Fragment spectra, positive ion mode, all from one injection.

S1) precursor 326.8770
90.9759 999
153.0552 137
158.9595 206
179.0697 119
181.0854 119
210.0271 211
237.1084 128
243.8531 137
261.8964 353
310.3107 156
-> Probably not a sample metabolite as such: salt cluster ion, C2H4O4Cl2F3Na3K+. A better scan would help confirm this. Confidence 0.95. RT = 9.8 min

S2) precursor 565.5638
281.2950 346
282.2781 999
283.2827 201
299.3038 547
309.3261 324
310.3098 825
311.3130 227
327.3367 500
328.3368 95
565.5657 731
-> Likely N-[2-(hexadecanoylamino)ethyl]octadecanamide, CCCCCCCCCCCCCCCCCC(=O)NCCNC(=O)CCCCCCCCCCCCCCC or a close isomer (C36H72N2O2, [M+H]+). Likely class: Fatty Acyls. Confidence 0.73. RT = 9.6 min.
Candidates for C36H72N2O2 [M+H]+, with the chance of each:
N-[2-(hexadecanoylamino)ethyl]octadecanamide, CCCCCCCCCCCCCCCCCC(=O)NCCNC(=O)CCCCCCCCCCCCCCC: 73%
something else: 27%
Assigned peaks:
281.2950 C18H37N2+
282.2781 C18H36NO+
299.3038 C18H39N2O+
309.3261 C20H41N2+
310.3098 C20H40NO+
327.3367 C20H43N2O+
565.5657 C36H73N2O2+ precursor

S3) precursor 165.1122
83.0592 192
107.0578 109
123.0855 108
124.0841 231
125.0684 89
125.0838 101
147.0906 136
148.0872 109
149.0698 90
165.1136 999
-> Best ion formula, uncertain: C8H13N4+. A better scan would help confirm this. RT = 10.0 min

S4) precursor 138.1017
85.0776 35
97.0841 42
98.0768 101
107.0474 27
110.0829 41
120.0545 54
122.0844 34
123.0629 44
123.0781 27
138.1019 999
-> Best ion formula, uncertain: C7H12N3+. A better scan would help confirm this. RT = 10.0 min

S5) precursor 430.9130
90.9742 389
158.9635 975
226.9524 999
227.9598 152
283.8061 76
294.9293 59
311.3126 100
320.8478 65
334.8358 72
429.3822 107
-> Reads as inorganic or metal-containing ion. Confidence 0.80. RT = 10.0 min

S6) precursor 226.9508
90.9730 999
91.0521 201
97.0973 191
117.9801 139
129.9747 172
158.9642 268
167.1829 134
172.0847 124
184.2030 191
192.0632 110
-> Best ion formula, uncertain: C5H7O4S3+. A better scan would help confirm this. Some main peaks are unassigned, so the spectrum may be mixed. RT = 9.9 min

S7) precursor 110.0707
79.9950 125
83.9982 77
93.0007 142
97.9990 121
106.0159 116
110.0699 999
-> Best ion formula, uncertain: C5H8N3+. RT = 9.3 min

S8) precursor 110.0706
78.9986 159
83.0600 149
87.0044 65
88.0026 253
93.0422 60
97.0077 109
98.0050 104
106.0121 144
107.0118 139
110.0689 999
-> Mass differences fit HCN to 83.0600. By mass alone: 83.0600 C4H7N2+. RT = 9.8 min

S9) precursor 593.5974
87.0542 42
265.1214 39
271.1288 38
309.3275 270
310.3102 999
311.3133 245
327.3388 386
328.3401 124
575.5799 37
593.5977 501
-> The ion is C38H77N2O2+. A better scan would help confirm this. RT = 9.8 min

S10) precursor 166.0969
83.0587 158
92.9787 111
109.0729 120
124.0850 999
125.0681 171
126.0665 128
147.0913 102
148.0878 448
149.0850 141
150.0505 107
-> Mass differences fit C2H2O to 124.0850. RT = 9.7 min

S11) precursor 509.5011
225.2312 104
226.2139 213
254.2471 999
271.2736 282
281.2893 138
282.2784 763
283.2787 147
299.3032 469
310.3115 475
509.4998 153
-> Likely formula C32H64N2O2 ([M+H]+, ion C32H65N2O2+). Likely class: Fatty Acyls. Confidence 0.88. RT = 9.3 min.
Candidates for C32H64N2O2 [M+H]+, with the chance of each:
N-[2-(tetradecanoylamino)ethyl]hexadecanamide, CCCCCCCCCCCCCCCC(=O)NCCNC(=O)CCCCCCCCCCCCC: 50%
something else: 50%
Assigned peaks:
225.2312 C14H29N2+
226.2139 C14H28NO+
254.2471 C16H32NO+
271.2736 C16H35N2O+
282.2784 C18H36NO+
299.3032 C18H39N2O+
509.4998 C32H65N2O2+ precursor

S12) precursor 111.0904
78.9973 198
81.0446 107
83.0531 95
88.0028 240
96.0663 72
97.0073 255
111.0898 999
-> Best ion formula, uncertain: C6H11N2+. RT = 10.0 min

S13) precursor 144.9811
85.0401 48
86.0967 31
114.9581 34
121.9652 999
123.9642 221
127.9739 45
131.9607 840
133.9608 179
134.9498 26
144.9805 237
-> Reads as inorganic or metal-containing ion. Confidence 0.80. RT = 9.8 min

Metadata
Source given for the study: Homo sapiens
MS platform: maXis
Sample: setting: aerobic; strain: Klebsiella sp. 4 1 44FAA; medium: brain heart infusion broth; extract: SPE, 100% methanol elution; material: culture supernatant; method: C18 reverse phase, positive ESI, maXis Impact HD
Study: HMP cultures full set
Tags: bacteria, cultures, gut
